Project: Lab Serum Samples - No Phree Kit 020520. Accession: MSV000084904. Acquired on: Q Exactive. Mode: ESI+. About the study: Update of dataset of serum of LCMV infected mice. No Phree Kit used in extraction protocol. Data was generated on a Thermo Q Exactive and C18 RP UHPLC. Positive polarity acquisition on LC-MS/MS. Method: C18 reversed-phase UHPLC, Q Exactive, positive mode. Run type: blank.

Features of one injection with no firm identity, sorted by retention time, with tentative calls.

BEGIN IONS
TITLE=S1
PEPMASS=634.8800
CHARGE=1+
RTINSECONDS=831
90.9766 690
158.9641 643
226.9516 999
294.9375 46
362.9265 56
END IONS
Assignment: Likely inorganic or metal-containing ion.

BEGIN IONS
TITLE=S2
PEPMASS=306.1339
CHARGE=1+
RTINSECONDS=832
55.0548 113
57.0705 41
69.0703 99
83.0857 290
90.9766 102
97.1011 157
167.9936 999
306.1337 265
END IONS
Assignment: Ion formula probably C17H24NS2+.
Annotated peaks: 55.0548: C4H7+; 57.0705: C4H9+; 69.0703: C5H9+; 83.0857: C6H11+; 97.1011: C7H13+; 167.9936: C7H6NS2+; 306.1337: precursor

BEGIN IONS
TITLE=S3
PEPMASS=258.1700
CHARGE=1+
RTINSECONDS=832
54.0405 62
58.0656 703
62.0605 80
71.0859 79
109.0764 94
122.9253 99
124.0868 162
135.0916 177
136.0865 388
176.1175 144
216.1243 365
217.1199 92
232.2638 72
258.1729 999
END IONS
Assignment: Losses from the precursor: C3H6 to 216.1243. Formula: undetermined. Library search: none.
